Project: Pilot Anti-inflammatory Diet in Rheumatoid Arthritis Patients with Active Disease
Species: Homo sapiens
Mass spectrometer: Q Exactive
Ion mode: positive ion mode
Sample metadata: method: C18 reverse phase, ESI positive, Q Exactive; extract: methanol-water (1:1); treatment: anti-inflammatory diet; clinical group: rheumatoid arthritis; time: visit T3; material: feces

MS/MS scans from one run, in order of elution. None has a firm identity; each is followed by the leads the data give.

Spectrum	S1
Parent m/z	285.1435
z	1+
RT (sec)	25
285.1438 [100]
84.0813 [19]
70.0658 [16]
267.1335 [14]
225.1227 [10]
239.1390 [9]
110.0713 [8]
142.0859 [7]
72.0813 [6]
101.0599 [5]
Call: Ion formula probably C13H21N2O5+. (p = 0.78).
Fragment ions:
  m/z 70.0658 C4H8N+
  m/z 72.0813 C4H10N+
  m/z 84.0813 C5H10N+
  m/z 101.0599 C5H9O2+
  m/z 142.0859 C7H12NO2+
  m/z 239.1390 C12H19N2O3+ (CH2O2 lost)
  m/z 267.1335 C13H19N2O4+ (H2O lost)
  m/z 285.1438 C13H21N2O5+ (precursor)

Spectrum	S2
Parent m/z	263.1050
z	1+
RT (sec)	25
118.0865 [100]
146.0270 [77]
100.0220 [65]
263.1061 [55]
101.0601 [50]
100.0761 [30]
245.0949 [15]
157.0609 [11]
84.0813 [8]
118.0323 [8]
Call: Mass differences fit H2O to 245.0949. Ranked ion formulas (unconfirmed): C10H19N2O4S+ 0.75. If right, neutral C10H18N2O4S, [M+H]+. Under C10H19N2O4S+: fragments: 157.0609 C6H9N2O3+, 146.0270 C5H8NO2S+, 118.0865 C5H12NO2+, 118.0323 C4H8NOS+, 101.0601 C5H9O2+, 100.0761 C5H10NO+, 100.0220 C4H6NS+, 84.0813 C5H10N+.

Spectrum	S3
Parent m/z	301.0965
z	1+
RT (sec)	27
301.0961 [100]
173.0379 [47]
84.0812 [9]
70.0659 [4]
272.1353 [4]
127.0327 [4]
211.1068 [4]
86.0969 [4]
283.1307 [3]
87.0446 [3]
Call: Ranked ion formulas (unconfirmed): C11H17N4O4S+ 0.74. If right, neutral C11H16N4O4S, [M+H]+. Under C11H17N4O4S+: peaks explained: 173.0379 C6H9N2O2S+, 127.0327 C5H7N2S+, 87.0446 C4H7O2+, 86.0969 C5H12N+, 84.0812 C5H10N+, 70.0659 C4H8N+.

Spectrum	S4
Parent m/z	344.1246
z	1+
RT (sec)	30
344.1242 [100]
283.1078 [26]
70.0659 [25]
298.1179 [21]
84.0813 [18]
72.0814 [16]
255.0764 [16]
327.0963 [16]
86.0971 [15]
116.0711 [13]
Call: Ion formula probably C17H18N3O5+. (p = 0.69).
Fragment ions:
  m/z 70.0659 C4H8N+
  m/z 72.0814 C4H10N+
  m/z 84.0813 C5H10N+
  m/z 86.0971 C5H12N+
  m/z 116.0711 C5H10NO2+
  m/z 255.0764 C14H11N2O3+ (C3H7NO2 lost)
  m/z 283.1078 C16H15N2O3+ (CH3NO2 lost)
  m/z 344.1242 C17H18N3O5+ (precursor)

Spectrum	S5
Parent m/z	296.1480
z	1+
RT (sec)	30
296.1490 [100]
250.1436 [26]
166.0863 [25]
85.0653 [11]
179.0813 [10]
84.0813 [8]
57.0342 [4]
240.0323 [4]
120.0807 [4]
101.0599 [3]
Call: Mass differences fit CH2O2 to 250.1436. Fragments with one fitting formula: 120.0807 C8H10N+, 101.0599 C5H9O2+, 85.0653 C5H9O+, 84.0813 C5H10N+, 57.0342 C3H5O+. Ranked ion formulas (unconfirmed): C15H22NO5+ 0.50.

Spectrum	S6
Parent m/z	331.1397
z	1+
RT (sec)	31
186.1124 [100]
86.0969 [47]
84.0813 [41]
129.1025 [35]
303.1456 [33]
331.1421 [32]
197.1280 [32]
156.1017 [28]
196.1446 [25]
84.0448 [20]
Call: Mass differences fit CO to 303.1456. Ranked ion formulas (unconfirmed): C16H19N4O4+ 0.51. If right, neutral C16H18N4O4, [M+H]+. Under C16H19N4O4+: peaks explained: 303.1456 C15H19N4O3+, 156.1017 C8H14NO2+, 129.1025 C6H13N2O+, 86.0969 C5H12N+, 84.0813 C5H10N+, 84.0448 C4H6NO+.

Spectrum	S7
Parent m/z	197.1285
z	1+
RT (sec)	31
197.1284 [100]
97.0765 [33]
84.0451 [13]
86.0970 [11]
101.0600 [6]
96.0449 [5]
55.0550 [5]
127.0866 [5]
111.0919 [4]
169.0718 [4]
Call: Ion formula probably C10H17N2O2+. Possibly formed in the source. (p = 0.84).
Fragment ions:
  m/z 55.0550 C4H7+
  m/z 84.0451 C4H6NO+
  m/z 86.0970 C5H12N+
  m/z 96.0449 C5H6NO+
  m/z 97.0765 C5H9N2+
  m/z 101.0600 C5H9O2+ (C5H8N2 lost)
  m/z 111.0919 C6H11N2+ (C4H6O2 lost)
  m/z 127.0866 C6H11N2O+ (C4H6O lost)
  m/z 197.1284 C10H17N2O2+ (precursor)

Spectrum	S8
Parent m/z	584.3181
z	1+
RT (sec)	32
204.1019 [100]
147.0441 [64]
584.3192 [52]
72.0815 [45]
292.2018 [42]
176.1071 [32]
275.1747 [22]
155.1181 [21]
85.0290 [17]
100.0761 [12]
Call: Fragments with one fitting formula: 155.1181 C8H15N2O+, 100.0761 C5H10NO+, 85.0290 C4H5O2+, 72.0815 C4H10N+.

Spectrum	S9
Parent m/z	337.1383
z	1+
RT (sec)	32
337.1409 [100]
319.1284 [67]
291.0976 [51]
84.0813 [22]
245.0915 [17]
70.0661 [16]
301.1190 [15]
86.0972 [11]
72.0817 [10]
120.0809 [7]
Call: Ion formula probably C16H21N2O6+. This scan alone may not settle the call. (p = 0.81).
Fragment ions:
  m/z 70.0661 C4H8N+
  m/z 72.0817 C4H10N+
  m/z 84.0813 C5H10N+
  m/z 86.0972 C5H12N+
  m/z 120.0809 C8H10N+
  m/z 291.0976 C14H15N2O5+ (C2H6O lost)
  m/z 301.1190 C16H17N2O4+ (2 H2O lost)
  m/z 319.1284 C16H19N2O5+ (H2O lost)
  m/z 337.1409 C16H21N2O6+ (precursor)

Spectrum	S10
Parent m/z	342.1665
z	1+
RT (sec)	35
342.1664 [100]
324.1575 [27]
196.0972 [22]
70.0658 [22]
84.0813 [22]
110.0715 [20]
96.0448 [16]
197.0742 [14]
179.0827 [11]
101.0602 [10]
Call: Mass differences fit H2O to 324.1575. Fragments with one fitting formula: 110.0715 C5H8N3+, 101.0602 C5H9O2+, 96.0448 C5H6NO+, 84.0813 C5H10N+, 70.0658 C4H8N+. Ranked ion formulas (unconfirmed): C18H25NNaO4+ 0.11.

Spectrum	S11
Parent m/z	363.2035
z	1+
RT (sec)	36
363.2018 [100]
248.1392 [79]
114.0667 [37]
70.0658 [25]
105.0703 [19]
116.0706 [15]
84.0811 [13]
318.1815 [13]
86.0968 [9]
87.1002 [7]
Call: Fragments with one fitting formula: 116.0706 C5H10NO2+, 114.0667 C4H8N3O+, 105.0703 C8H9+, 86.0968 C5H12N+, 84.0811 C5H10N+, 70.0658 C4H8N+.

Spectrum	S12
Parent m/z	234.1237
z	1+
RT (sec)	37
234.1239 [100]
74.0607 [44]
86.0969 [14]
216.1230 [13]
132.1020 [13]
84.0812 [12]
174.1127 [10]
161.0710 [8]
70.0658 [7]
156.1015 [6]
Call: Ion formula probably C12H16N3O2+. This spectrum alone may not be enough to confirm it. (p = 0.60).
Fragment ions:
  m/z 70.0658 C4H8N+
  m/z 74.0607 C3H8NO+
  m/z 84.0812 C5H10N+
  m/z 86.0969 C5H12N+
  m/z 156.1015 C8H14NO2+ (C4H2N2 lost)
  m/z 161.0710 C9H9N2O+ (C3H7NO lost)
  m/z 234.1239 C12H16N3O2+ (precursor)

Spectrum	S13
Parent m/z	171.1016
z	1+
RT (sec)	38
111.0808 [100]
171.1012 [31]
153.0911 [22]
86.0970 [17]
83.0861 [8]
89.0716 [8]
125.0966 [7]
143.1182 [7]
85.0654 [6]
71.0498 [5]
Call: Mass differences fit H2O to 153.0911, C2H4O2 to 111.0808. Fragments with one fitting formula: 125.0966 C8H13O+, 111.0808 C7H11O+, 85.0654 C5H9O+, 83.0861 C6H11+, 71.0498 C4H7O+.

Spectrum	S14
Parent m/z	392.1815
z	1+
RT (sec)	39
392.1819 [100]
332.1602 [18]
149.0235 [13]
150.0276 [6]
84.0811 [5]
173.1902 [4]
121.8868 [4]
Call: Likely formula C19H25N3O6 ([M+H]+, ion C19H26N3O6+). Class: Carboxylic acids and derivatives. This scan alone may not settle the call. (p = 0.91).
Structure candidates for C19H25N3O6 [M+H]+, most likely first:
  NC(Cc1ccc(O)cc1)C(=O)N1CCCC1C(=O)N1CC(O)CC1C(=O)O (in silico) (17%)
  something else (83%)
Fragment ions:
  m/z 84.0811 C5H10N+
  m/z 149.0235 C8H5O3+
  m/z 332.1602 C17H22N3O4+ (C2H4O2 lost)
  m/z 392.1819 C19H26N3O6+ (precursor)

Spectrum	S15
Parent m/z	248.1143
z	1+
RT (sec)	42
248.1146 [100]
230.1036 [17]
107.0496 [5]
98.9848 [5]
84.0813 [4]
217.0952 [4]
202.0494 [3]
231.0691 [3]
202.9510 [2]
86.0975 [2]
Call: Ion formula probably C10H19N2O3S+. What was isolated is the M+1 isotope of that ion.

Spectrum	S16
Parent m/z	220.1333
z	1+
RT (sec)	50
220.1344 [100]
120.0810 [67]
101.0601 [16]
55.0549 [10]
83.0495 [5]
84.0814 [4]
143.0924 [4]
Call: Ion formula probably C13H18NO2+. (p = 0.87).
Fragment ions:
  m/z 55.0549 C4H7+
  m/z 83.0495 C5H7O+
  m/z 84.0814 C5H10N+
  m/z 101.0601 C5H9O2+
  m/z 120.0810 C8H10N+
  m/z 220.1344 C13H18NO2+ (precursor)

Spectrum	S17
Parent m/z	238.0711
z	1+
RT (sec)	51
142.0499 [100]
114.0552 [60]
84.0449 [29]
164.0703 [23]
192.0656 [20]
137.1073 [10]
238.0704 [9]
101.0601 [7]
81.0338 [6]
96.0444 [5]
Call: [M+H]+ of C11H11NO5; best candidate, uncertain: O=C(CN1C(=O)CCC1C(=O)O)c1ccco1. (p = 0.68).
Structure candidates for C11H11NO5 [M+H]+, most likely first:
  O=C(CN1C(=O)CCC1C(=O)O)c1ccco1 (68%)
  something else (32%)
Fragment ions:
  m/z 81.0338 C5H5O+
  m/z 84.0449 C4H6NO+
  m/z 96.0444 C5H6NO+
  m/z 101.0601 C5H9O2+
  m/z 114.0552 C5H8NO2+
  m/z 142.0499 C6H8NO3+ (C5H4O2 lost)
  m/z 164.0703 C9H10NO2+ (C2H2O3 lost)
  m/z 192.0656 C10H10NO3+ (CH2O2 lost)
  m/z 238.0704 C11H12NO5+ (precursor)

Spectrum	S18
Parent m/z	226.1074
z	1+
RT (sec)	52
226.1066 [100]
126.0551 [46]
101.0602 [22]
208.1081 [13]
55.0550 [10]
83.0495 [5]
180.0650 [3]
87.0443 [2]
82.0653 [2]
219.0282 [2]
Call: Ion formula probably C11H16NO4+. (p = 0.63).
Structure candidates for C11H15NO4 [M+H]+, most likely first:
  5-(3-hydroxy-2-methyl-4-oxo-1-pyridinyl)pentanoic acid, Cc1c(O)c(=O)ccn1CCCCC(=O)O (28%)
  something else (72%)
Fragment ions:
  m/z 55.0550 C4H7+
  m/z 82.0653 C5H8N+
  m/z 83.0495 C5H7O+
  m/z 87.0443 C4H7O2+
  m/z 101.0602 C5H9O2+
  m/z 126.0551 C6H8NO2+
  m/z 180.0650 C9H10NO3+ (C2H6O lost)
  m/z 226.1066 C11H16NO4+ (precursor)

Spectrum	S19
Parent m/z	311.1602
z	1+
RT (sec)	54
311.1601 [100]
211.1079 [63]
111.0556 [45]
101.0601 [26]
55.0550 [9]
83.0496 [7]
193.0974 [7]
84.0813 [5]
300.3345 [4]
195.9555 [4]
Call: Ion formula probably C15H23N2O5+. This scan alone may not settle the call. (p = 0.74).
Fragment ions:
  m/z 55.0550 C4H7+
  m/z 83.0496 C5H7O+
  m/z 84.0813 C5H10N+
  m/z 101.0601 C5H9O2+
  m/z 111.0556 C5H7N2O+
  m/z 193.0974 C10H13N2O2+
  m/z 211.1079 C10H15N2O3+
  m/z 311.1601 C15H23N2O5+ (precursor)

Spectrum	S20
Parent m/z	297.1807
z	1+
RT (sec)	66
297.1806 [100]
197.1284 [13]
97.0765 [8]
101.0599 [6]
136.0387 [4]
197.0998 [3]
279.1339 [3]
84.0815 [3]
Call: Ion formula probably C15H25N2O4+. This scan alone may not settle the call. (p = 0.79).
Fragment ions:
  m/z 84.0815 C5H10N+
  m/z 97.0765 C5H9N2+
  m/z 101.0599 C5H9O2+
  m/z 136.0387 C7H6NO2+
  m/z 197.1284 C10H17N2O2+
  m/z 297.1806 C15H25N2O4+ (precursor)

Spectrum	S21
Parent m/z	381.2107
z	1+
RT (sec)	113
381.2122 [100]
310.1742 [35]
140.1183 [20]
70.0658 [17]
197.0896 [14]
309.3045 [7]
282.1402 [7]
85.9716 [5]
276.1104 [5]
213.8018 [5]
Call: Likely formula C16H30N4O5 ([M+Na]+, ion C16H30N4NaO5+). (p = 0.76).
Fragment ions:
  m/z 70.0658 C4H8N+
  m/z 140.1183 C7H14N3+
  m/z 197.0896 C7H14N2NaO3+
  m/z 310.1742 C13H25N3NaO4+ (C3H5NO lost)
  m/z 381.2122 C16H30N4NaO5+ (precursor)

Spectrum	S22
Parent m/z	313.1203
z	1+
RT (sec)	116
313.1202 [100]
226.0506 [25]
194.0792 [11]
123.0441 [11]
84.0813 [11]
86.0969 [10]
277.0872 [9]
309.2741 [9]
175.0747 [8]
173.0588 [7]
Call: Fragments with one fitting formula: 123.0441 C7H7O2+, 86.0969 C5H12N+, 84.0813 C5H10N+.

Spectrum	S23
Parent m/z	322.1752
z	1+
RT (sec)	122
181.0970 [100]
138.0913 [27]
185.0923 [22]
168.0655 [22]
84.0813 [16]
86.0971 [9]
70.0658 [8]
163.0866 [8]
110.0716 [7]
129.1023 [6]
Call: Ion formula probably C16H24N3O4+. This spectrum alone may not be enough to confirm it. (p = 0.53).
Fragment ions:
  m/z 70.0658 C4H8N+
  m/z 84.0813 C5H10N+
  m/z 86.0971 C5H12N+
  m/z 110.0716 C5H8N3+
  m/z 129.1023 C6H13N2O+
  m/z 138.0913 C8H12NO+
  m/z 163.0866 C9H11N2O+
  m/z 168.0655 C8H10NO3+
  m/z 181.0970 C9H13N2O2+
  m/z 185.0923 C8H13N2O3+

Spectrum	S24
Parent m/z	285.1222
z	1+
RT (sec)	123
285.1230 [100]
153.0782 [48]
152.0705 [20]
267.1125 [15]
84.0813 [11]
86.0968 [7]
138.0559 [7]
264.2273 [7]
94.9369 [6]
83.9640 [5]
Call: Likely formula C16H16N2O3 ([M+H]+, ion C16H17N2O3+). (p = 0.73).
Fragment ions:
  m/z 84.0813 C5H10N+
  m/z 138.0559 C7H8NO2+
  m/z 152.0705 C8H10NO2+
  m/z 153.0782 C8H11NO2+•
  m/z 267.1125 C16H15N2O2+ (H2O lost)
  m/z 285.1230 C16H17N2O3+ (precursor)

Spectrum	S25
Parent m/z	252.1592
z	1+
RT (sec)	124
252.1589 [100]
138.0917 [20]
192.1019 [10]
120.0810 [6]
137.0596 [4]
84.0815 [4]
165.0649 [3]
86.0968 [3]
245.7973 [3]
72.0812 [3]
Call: Likely formula C14H21NO3 ([M+H]+, ion C14H22NO3+). (p = 0.71).
Fragment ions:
  m/z 72.0812 C4H10N+
  m/z 84.0815 C5H10N+
  m/z 86.0968 C5H12N+
  m/z 120.0810 C8H10N+
  m/z 137.0596 C8H9O2+
  m/z 138.0917 C8H12NO+
  m/z 192.1019 C11H14NO2+ (C3H8O lost)
  m/z 252.1589 C14H22NO3+ (precursor)

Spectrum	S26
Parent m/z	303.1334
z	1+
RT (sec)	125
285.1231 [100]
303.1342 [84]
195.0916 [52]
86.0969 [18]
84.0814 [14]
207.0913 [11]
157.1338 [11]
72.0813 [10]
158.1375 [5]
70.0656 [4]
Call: [M+H]+ of C16H18N2O4; best candidate, uncertain: Aspergillspin B, OCC(O)C(O)CC(O)c1nccc2c1[nH]c1ccccc12. (p = 0.66).
Structure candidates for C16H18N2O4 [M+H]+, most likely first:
  Aspergillspin B, OCC(O)C(O)CC(O)c1nccc2c1[nH]c1ccccc12 (66%)
  something else (34%)
Fragment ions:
  m/z 70.0656 C4H8N+
  m/z 72.0813 C4H10N+
  m/z 84.0814 C5H10N+
  m/z 86.0969 C5H12N+
  m/z 195.0916 C13H11N2+
  m/z 207.0913 C14H11N2+ (C2H8O4 lost)
  m/z 285.1231 C16H17N2O3+ (H2O lost)
  m/z 303.1342 C16H19N2O4+ (precursor)

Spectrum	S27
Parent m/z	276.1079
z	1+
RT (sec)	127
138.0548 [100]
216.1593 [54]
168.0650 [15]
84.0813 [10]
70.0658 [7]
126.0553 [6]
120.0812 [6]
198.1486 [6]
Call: Ion formula probably C11H18NO7+. (p = 0.72).
Structure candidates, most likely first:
  CC(O)=NC1C2OCC(O2)C(O)C1OC(C)C(=O)O as [M+H]+ (17%)
  N-Acetylmuramic Acid, CC(=O)NC1C(O)OC(CO)C(O)C1OC(C)C(=O)O as [M+H-H2O]+ (17%)
  C=CC(=O)N(C(C)=O)C1C(O)OC(CO)C(O)C1O as [M+H]+ (16%)
  something else (50%)
Fragment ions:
  m/z 70.0658 C4H8N+
  m/z 84.0813 C5H10N+
  m/z 120.0812 C8H10N+
  m/z 126.0553 C6H8NO2+
  m/z 138.0548 C7H8NO2+
  m/z 168.0650 C8H10NO3+

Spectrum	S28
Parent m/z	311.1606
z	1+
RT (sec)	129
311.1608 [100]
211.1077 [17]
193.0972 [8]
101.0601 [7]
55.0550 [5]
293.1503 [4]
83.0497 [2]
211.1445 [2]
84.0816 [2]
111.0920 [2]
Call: Ion formula probably C15H23N2O5+. (p = 0.68).
Structure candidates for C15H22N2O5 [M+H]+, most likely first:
  5-[[3-(4-carboxybutoxy)-2-pyridinyl]amino]pentanoic acid, O=C(O)CCCCNc1ncccc1OCCCCC(=O)O (31%)
  O=C(O)CCCCN(CCCCC(=O)O)c1ncccc1O (in silico) (3%)
  something else (66%)
Fragment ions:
  m/z 55.0550 C4H7+
  m/z 83.0497 C5H7O+
  m/z 84.0816 C5H10N+
  m/z 101.0601 C5H9O2+
  m/z 111.0920 C6H11N2+
  m/z 193.0972 C10H13N2O2+
  m/z 211.1077 C10H15N2O3+
  m/z 211.1445 C11H19N2O2+
  m/z 293.1503 C15H21N2O4+ (H2O lost)
  m/z 311.1608 C15H23N2O5+ (precursor)

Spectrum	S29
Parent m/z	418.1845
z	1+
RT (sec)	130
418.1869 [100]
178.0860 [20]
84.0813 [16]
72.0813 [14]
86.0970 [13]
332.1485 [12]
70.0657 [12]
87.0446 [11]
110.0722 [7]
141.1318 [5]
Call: Fragments with one fitting formula: 87.0446 C4H7O2+, 86.0970 C5H12N+, 84.0813 C5H10N+, 72.0813 C4H10N+, 70.0657 C4H8N+.

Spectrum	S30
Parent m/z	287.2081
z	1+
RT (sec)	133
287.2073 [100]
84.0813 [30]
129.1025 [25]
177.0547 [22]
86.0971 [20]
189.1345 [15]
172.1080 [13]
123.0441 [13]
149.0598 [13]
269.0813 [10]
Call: Fragments with one fitting formula: 172.1080 C7H14N3O2+, 129.1025 C6H13N2O+, 86.0971 C5H12N+, 84.0813 C5H10N+.

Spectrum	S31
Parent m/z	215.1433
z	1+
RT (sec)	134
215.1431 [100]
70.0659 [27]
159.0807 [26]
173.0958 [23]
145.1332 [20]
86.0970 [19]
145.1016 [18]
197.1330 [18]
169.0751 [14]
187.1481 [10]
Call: Mass differences fit H2O to 197.1330, CO to 187.1481, C3H6 to 173.0958, C4H8 to 159.0807. Fragments with one fitting formula: 145.1016 C11H13+.

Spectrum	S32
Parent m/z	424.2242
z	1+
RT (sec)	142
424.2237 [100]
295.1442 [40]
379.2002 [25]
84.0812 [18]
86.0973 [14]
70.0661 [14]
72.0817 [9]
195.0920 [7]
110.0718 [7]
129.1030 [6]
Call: Fragments with one fitting formula: 129.1030 C6H13N2O+, 110.0718 C5H8N3+, 84.0812 C5H10N+.

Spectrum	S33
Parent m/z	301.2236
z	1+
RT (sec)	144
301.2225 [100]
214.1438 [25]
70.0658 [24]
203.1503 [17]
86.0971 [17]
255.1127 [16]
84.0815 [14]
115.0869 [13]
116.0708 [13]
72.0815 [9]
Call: Fragments with one fitting formula: 116.0708 C5H10NO2+, 115.0869 C5H11N2O+, 86.0971 C5H12N+, 84.0815 C5H10N+.

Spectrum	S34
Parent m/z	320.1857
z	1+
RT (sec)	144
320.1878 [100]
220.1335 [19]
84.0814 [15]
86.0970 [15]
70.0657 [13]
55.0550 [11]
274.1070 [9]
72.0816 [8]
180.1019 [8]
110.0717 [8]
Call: The ion is C18H26NO4+. This scan alone may not settle the call. (p = 0.91).
Fragment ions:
  m/z 55.0550 C4H7+
  m/z 70.0657 C4H8N+
  m/z 72.0816 C4H10N+
  m/z 84.0814 C5H10N+
  m/z 86.0970 C5H12N+
  m/z 180.1019 C10H14NO2+
  m/z 220.1335 C13H18NO2+
  m/z 320.1878 C18H26NO4+ (precursor)
